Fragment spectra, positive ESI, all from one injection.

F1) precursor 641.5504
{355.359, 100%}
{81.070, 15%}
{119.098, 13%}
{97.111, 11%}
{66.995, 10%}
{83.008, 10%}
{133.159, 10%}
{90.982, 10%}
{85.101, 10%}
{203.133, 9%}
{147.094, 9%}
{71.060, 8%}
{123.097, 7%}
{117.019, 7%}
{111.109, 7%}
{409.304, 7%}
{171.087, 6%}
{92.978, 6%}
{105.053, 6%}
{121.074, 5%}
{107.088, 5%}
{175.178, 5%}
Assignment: No confident match or formula. Elutes at 1534 s.

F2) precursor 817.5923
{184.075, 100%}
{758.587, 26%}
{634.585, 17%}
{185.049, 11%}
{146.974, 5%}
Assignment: Ion formula probably C46H84NNaO7P+. The selected precursor is its M+1 isotope peak. Elutes at 1533 s.

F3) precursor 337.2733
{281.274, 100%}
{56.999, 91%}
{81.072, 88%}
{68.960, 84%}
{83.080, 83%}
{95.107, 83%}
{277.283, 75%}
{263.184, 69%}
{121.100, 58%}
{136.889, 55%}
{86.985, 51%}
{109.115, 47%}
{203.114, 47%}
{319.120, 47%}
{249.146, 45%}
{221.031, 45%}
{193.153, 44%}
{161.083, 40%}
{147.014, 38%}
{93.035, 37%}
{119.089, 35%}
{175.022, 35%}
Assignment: Ion formula probably C21H37O3+. Much of the strong signal is not assigned to this ion. Elutes at 1529 s.

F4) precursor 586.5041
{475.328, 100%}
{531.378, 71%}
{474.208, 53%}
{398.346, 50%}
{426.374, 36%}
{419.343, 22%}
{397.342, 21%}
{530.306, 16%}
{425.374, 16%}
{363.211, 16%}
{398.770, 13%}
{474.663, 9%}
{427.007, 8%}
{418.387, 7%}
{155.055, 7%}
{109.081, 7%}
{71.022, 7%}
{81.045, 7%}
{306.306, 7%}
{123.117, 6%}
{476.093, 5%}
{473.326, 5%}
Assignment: Unassigned. Elutes at 1536 s.

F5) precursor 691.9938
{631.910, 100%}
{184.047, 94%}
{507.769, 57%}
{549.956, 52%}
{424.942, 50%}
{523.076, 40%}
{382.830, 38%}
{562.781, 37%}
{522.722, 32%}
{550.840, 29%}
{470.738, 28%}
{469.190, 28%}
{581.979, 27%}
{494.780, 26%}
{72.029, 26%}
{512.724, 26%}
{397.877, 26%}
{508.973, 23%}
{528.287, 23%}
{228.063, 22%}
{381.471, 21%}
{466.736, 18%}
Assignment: Reads as inorganic or metal-containing ion. Elutes at 1536 s.

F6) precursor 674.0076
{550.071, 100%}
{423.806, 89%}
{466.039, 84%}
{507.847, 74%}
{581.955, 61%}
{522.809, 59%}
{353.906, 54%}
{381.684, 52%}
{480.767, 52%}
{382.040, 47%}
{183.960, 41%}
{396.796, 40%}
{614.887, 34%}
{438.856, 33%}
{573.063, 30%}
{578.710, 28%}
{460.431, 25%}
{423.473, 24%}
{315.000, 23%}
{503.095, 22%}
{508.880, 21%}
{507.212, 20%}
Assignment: Reads as inorganic or metal-containing ion. Elutes at 1529 s.

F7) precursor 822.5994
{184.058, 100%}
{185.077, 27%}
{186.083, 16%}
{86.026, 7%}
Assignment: Ion formula probably C47H85NO8P+. A better scan would help confirm this. Elutes at 1543 s.

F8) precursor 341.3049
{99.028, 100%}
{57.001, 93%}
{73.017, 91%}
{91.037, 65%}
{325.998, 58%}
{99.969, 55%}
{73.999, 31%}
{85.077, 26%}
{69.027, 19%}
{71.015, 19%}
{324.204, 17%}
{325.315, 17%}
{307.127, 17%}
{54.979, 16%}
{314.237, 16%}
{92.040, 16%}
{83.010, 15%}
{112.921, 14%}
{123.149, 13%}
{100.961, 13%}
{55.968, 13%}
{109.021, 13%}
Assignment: Ion formula probably C21H41O3+. Much of the strong signal is not assigned to this ion. Elutes at 1530 s.

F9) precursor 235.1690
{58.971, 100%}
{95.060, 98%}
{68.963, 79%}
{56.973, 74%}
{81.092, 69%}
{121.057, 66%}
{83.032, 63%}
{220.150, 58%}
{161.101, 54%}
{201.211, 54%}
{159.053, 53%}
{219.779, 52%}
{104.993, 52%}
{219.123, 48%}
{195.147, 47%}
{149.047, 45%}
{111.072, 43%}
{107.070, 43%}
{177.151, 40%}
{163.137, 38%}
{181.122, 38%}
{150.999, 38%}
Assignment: Unassigned. Elutes at 1536 s.

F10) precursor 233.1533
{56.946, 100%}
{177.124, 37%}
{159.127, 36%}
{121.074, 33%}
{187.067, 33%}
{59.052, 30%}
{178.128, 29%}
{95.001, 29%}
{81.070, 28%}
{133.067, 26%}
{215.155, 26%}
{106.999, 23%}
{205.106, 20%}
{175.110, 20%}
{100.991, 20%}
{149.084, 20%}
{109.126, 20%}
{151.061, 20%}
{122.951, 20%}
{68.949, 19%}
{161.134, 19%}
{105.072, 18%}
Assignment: Not annotated. Elutes at 1529 s.

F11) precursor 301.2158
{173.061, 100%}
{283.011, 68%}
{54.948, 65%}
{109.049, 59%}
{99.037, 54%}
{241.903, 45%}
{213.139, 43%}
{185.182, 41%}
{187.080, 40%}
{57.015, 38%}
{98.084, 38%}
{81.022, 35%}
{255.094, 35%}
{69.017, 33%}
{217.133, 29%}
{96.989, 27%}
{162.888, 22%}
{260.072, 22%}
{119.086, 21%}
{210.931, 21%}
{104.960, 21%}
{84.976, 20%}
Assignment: No confident match or formula. Elutes at 1530 s.

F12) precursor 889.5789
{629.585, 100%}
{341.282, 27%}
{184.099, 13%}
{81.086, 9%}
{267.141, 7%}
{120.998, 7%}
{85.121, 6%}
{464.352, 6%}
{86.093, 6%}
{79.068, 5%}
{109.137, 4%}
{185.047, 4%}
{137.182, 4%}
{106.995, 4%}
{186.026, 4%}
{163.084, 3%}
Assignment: Ion formula probably C47H86O13P+. Another ion of the same compound would help confirm this. Elutes at 1538 s.
Assigned peaks: m/z 629.585 C42H77O3+; m/z 341.282 C24H37O+

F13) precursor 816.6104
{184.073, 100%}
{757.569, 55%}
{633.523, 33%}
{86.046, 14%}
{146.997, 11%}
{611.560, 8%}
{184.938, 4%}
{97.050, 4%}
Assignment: Ion formula probably C45H87NO9P+. Elutes at 1533 s.
Assigned peaks: m/z 633.523 C43H69O3+; m/z 611.560 C38H75O5+; m/z 184.073 C5H15NO4P+

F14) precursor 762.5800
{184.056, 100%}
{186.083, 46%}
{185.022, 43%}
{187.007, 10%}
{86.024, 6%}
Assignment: Ion formula probably C45H81NO6P+. Another ion of the same compound would help confirm this. Much of the strong signal is not assigned to this ion. Elutes at 1533 s.

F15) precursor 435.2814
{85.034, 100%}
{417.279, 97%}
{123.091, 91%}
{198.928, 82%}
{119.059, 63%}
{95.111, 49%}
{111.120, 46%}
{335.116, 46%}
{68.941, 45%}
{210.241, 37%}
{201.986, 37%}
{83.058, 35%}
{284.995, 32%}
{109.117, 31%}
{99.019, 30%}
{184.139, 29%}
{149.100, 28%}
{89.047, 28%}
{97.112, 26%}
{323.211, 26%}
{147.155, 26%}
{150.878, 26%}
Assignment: No confident match or formula. Elutes at 1542 s.

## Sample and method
Organism or sample type: Homo sapiens
Mass spectrometer: Orbitrap Eclipse
Run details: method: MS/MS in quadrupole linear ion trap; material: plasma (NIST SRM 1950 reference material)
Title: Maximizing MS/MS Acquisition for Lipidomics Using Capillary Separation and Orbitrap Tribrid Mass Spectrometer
Tags: lipidomics, nanoLC, tribrid instrument
